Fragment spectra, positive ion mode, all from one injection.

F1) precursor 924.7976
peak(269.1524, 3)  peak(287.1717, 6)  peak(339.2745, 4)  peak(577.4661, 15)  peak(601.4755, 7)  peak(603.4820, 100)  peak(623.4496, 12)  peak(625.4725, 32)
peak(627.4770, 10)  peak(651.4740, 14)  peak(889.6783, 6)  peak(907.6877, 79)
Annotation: Tentative composition C59H106NO6+. Retention time: 27.6 min.

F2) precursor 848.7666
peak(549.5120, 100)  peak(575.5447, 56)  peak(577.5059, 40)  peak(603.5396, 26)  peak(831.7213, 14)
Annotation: Tentative composition C53H102NO6+. Retention time: 27.5 min.
Peaks:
  577.5059: C36H67NO4+•

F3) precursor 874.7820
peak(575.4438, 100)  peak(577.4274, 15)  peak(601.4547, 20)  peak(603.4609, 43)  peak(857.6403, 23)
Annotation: Tentative composition C55H104NO6+. This scan alone may not settle the call. Some main peaks are unassigned, so the spectrum may be mixed. Retention time: 27.6 min.

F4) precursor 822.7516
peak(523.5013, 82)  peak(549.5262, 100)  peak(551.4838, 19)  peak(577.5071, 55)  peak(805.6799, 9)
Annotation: Tentative composition C51H100NO6+. Retention time: 27.5 min.

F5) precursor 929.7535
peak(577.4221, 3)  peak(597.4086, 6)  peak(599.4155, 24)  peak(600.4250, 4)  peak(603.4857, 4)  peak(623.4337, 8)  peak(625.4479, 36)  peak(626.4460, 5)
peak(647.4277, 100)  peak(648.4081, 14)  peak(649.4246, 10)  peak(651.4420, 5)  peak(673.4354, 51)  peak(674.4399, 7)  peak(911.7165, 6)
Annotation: C59H102NaO6+; most likely C59H102O6 as [M+Na]+. No structure assigned. This scan alone may not settle the call. Retention time: 27.5 min.
Peaks:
  625.4479: C39H61O6+
  647.4277: C39H60NaO6+

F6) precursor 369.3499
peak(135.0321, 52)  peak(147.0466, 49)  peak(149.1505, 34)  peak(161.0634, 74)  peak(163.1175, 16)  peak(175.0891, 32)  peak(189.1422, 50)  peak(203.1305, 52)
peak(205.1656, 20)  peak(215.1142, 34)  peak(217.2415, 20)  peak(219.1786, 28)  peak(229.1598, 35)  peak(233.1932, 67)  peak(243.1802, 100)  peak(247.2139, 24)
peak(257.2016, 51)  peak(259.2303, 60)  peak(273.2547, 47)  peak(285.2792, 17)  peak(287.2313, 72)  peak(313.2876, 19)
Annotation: The ion is C27H45+. This scan alone may not settle the call. Some main peaks are unassigned, so the spectrum may be mixed. Retention time: 27.5 min.

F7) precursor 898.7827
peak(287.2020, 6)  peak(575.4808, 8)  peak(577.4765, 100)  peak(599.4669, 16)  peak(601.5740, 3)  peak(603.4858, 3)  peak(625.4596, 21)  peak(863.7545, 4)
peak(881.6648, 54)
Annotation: Tentative composition C57H104NO6+. Some main peaks are unassigned, so the spectrum may be mixed. Retention time: 27.5 min.

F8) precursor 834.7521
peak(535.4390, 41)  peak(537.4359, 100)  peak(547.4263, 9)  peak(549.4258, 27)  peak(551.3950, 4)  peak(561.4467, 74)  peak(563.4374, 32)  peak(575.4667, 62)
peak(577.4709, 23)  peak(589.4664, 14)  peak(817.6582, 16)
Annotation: Tentative composition C52H100NO6+. Some main peaks are unassigned, so the spectrum may be mixed. Retention time: 27.5 min.

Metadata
Organism: Homo sapiens
Acquired on: LTQ Velos ETD
Material: blood plasma
Method: LC-MS/MS lipidomics positive mode
Clinical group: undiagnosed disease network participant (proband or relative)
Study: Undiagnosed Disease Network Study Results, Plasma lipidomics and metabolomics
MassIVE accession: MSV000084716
